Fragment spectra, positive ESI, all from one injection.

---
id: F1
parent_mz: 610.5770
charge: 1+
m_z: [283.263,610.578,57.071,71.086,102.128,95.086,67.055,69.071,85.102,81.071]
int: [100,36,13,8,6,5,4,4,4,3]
Peaks explained: 71.086 C5H11+, 57.071 C4H9+. Ion formula C38H76NO4+; adduct and structure open. It comes off at 5.2 min. Energy setting: 40.

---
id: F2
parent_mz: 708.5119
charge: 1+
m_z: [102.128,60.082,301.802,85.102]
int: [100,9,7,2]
Low-mass fragments fit 102.128 C6H16N+, 60.082 C3H10N+. It comes off at 5.2 min. Energy setting: 40.

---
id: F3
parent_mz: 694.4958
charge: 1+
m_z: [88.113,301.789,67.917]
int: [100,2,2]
Ranked ion formulas (unconfirmed): C43H69NO4P+ (63% of fragment height). Low-mass fragments fit 88.113 C5H14N+. It comes off at 5.2 min. Energy setting: 40.

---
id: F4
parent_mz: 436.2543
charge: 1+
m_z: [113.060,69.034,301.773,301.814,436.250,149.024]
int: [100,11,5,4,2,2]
Assigned ions: 113.060 C6H9O2+, 69.034 C4H5O+. Tentatively C=C(C)C(=O)OCCOCCOCCOCCOCCOCCOC(=O)C(=C)C (C20H34O9, [M+NH4]+). Class: Carboxylic acids and derivatives. It comes off at 5.2 min. Energy setting: 40.
Candidates for C20H34O9 [M+NH4]+, with the chance of each: C=C(C)C(=O)OCCOCCOCCOCCOCCOCCOC(=O)C(=C)C (68%) | other (32%)

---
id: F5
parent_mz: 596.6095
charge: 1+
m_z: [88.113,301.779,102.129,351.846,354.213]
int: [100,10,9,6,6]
Ranked ion formulas (unconfirmed): C37H78N3O2+ (62% of fragment height). Low-mass fragments fit 102.129 C6H16N+, 88.113 C5H14N+. It comes off at 5.2 min. Energy setting: 40.

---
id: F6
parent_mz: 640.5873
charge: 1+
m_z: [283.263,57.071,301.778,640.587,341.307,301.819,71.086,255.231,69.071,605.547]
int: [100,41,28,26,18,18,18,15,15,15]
Tentative composition C39H78NO5+. It comes off at 5.3 min. Energy setting: 40.

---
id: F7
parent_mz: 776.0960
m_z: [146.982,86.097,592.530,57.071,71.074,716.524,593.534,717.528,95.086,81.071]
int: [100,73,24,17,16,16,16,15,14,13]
Low-mass fragments fit 95.086 C7H11+, 86.097 C5H12N+, 81.071 C6H9+. It comes off at 5.3 min. Energy setting: 40.

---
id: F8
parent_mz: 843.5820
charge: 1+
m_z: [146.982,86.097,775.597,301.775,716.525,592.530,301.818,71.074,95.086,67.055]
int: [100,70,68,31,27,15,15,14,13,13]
Low-mass fragments fit 95.086 C7H11+, 86.097 C5H12N+. It comes off at 5.3 min. Energy setting: 40.

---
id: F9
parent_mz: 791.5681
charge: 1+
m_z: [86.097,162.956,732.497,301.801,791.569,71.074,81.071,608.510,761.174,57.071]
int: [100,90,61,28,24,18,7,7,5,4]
Low-mass fragments fit 86.097 C5H12N+, 81.071 C6H9+. It comes off at 5.3 min. Energy setting: 40.

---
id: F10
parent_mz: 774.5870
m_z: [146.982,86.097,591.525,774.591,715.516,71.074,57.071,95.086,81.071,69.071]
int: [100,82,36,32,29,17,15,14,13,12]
Low-mass fragments fit 95.086 C7H11+, 86.097 C5H12N+, 81.071 C6H9+, 69.071 C5H9+. It comes off at 5.3 min. Energy setting: 40.

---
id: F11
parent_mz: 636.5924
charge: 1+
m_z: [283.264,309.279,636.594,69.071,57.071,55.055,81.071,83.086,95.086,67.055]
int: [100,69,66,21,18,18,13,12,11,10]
Ion formula C40H78NO4+; adduct and structure open. This scan alone may not settle the call. It comes off at 5.3 min. Energy setting: 40.

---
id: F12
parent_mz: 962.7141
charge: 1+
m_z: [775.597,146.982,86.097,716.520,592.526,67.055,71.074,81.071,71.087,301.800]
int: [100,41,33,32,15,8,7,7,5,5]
Low-mass fragments fit 86.097 C5H12N+, 81.071 C6H9+. It comes off at 5.3 min. Energy setting: 40.

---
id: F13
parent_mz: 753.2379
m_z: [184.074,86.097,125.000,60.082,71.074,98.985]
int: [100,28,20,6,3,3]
Low-mass fragments fit 86.097 C5H12N+, 60.082 C3H10N+. It comes off at 5.3 min. Energy setting: 40.

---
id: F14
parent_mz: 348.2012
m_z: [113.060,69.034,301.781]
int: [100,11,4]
Peaks explained: 113.060 C6H9O2+, 69.034 C4H5O+. [M+NH4]+ of C16H26O7; a weak lead is Tetraethylene glycol dimethacrylate, C=C(C)C(=O)OCCOCCOCCOCCOC(=O)C(=C)C or something close to it. It comes off at 5.3 min. Energy setting: 40.
Candidates for C16H26O7 [M+NH4]+, with the chance of each: Tetraethylene glycol dimethacrylate, C=C(C)C(=O)OCCOCCOCCOCCOC(=O)C(=C)C (33%) | C=C(C)C(=O)OCCOCC(OCC)OCCOC(=O)C(=C)C (4%) | other (63%)

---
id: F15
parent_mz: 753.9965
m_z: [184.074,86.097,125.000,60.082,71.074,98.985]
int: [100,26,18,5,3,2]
Low-mass fragments fit 86.097 C5H12N+, 60.082 C3H10N+. It comes off at 5.3 min. Energy setting: 40.

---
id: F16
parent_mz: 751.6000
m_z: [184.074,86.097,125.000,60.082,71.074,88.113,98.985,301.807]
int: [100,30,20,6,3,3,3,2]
Low-mass fragments fit 86.097 C5H12N+, 60.082 C3H10N+. It comes off at 5.3 min. Energy setting: 40.

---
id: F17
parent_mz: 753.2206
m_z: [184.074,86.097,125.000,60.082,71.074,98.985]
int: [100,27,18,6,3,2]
Low-mass fragments fit 86.097 C5H12N+, 60.082 C3H10N+. The spectrum may be mixed. It comes off at 5.3 min. Energy setting: 40.

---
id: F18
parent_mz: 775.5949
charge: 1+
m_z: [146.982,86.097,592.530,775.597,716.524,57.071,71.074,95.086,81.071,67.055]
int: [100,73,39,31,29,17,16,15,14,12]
Low-mass fragments fit 95.086 C7H11+, 86.097 C5H12N+, 81.071 C6H9+, 67.055 C5H7+. It comes off at 5.3 min. Energy setting: 40.

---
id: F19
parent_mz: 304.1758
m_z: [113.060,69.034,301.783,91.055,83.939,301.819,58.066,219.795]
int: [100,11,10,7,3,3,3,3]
Fragment formulas: 113.060 C6H9O2+, 91.055 C7H7+, 69.034 C4H5O+. [M+NH4]+ of C14H22O6, probably C=C(C)C(=O)OCCOCCOCCOC(=O)C(=C)C. It comes off at 5.3 min. Energy setting: 40.
Candidates for C14H22O6 [M+NH4]+, with the chance of each: C=C(C)C(=O)OCCOCCOCCOC(=O)C(=C)C (74%) | other (26%)

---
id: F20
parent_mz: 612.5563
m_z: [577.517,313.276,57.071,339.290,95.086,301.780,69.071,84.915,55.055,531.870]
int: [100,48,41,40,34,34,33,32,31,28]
Main product ions: 313.276 C19H37O3+, 57.071 C4H9+. Ion formula C37H74NO5+; adduct and structure open. It comes off at 5.3 min. Energy setting: 40.

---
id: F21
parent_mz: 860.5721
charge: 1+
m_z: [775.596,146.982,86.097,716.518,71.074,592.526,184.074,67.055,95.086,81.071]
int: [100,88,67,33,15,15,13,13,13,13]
Low-mass fragments fit 95.086 C7H11+, 86.097 C5H12N+, 81.071 C6H9+. It comes off at 5.3 min. Energy setting: 40.

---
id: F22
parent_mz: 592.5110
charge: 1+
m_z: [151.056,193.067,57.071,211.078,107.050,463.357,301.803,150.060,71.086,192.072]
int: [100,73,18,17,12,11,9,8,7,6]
Low-mass fragments fit 107.050 C7H7O+, 71.086 C5H11+. It comes off at 5.4 min. Energy setting: 40.

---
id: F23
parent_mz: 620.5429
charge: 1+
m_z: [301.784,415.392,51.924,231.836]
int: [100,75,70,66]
Likely inorganic or metal-containing ion. It comes off at 5.4 min. Energy setting: 40.

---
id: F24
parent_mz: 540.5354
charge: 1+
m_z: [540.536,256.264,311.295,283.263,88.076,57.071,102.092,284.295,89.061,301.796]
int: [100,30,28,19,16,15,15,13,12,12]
Fragment formulas: 102.092 C5H12NO+, 88.076 C4H10NO+, 57.071 C4H9+. Ion formula C34H70NO3+; adduct and structure open. It comes off at 5.4 min. Energy setting: 40.

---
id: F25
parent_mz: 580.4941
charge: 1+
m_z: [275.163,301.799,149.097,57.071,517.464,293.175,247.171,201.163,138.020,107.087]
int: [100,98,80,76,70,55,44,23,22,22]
Tentative composition C35H66NO5+. This scan alone may not settle the call. It comes off at 5.4 min. Energy setting: 40.

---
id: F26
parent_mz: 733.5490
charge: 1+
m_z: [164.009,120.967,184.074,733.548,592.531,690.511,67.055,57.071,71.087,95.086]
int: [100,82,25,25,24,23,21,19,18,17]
Low-mass fragments fit 95.086 C7H11+. It comes off at 5.4 min. Energy setting: 40.

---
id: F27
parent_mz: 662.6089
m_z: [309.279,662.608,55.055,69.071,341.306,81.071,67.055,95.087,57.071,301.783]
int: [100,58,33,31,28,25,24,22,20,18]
Low-mass fragments fit 69.071 C5H9+. It comes off at 5.4 min. Energy setting: 40.

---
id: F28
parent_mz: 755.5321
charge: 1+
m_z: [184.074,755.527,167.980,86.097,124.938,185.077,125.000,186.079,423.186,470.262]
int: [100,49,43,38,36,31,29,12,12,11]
Low-mass fragments fit 86.097 C5H12N+. It comes off at 5.5 min. Energy setting: 40.

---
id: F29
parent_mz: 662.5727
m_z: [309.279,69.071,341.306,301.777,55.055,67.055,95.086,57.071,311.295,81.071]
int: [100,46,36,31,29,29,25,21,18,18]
Fragments: 95.086 C7H11+, 69.071 C5H9+, 67.055 C5H7+, 55.055 C4H7+. Ion formula C41H76NO5+; adduct and structure open. The spectrum may be mixed. It comes off at 5.5 min. Energy setting: 40.

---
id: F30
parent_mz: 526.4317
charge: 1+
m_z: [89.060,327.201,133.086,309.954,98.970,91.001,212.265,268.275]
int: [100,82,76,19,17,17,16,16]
Likely formula C27H56O8 ([M+NH4]+, ion C27H60NO8+). This scan alone may not settle the call. It comes off at 5.5 min. Energy setting: 40.
Candidates for C27H56O8 [M+NH4]+, with the chance of each: CCCCCCCCCCCCCOCCOCCOCCOCCOCCOCCOCCO (21%) | CCCCCCCCCCCC(C)OCCOCCOCCOCCOCCOCCOCCO (in silico) (5%) | other (74%)

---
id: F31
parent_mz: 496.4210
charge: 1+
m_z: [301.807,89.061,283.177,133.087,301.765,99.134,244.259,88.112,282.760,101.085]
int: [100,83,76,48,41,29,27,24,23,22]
Tentative composition C26H58NO7+. Much of the strong signal is not assigned to this ion. It comes off at 5.5 min. Energy setting: 40.

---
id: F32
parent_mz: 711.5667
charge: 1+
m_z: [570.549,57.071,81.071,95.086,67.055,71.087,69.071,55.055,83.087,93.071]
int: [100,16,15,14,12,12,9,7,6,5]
Ranked ion formulas (unconfirmed): C44H75N2O5+ (73% of fragment height). Low-mass fragments fit 95.086 C7H11+, 81.071 C6H9+, 71.087 C5H11+, 67.055 C5H7+. It comes off at 5.5 min. Energy setting: 40.

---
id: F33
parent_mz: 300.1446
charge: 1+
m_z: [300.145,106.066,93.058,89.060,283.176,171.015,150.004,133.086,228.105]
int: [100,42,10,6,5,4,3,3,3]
Ranked ion formulas (unconfirmed): C14H22NO6+ (64% of fragment height). Low-mass fragments fit 106.066 C7H8N+, 89.060 C4H9O2+. It comes off at 5.5 min. Energy setting: 40.

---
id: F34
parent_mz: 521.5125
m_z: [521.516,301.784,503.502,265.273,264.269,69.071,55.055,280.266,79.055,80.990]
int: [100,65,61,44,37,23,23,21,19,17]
Ion formula C34H66NO2+; adduct and structure open. The selected precursor is its M+1 isotope peak. It comes off at 5.6 min. Energy setting: 40.

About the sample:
Instrument: Thermo Q Exactive HF hybrid Orbitrap
Run type: blank
Project: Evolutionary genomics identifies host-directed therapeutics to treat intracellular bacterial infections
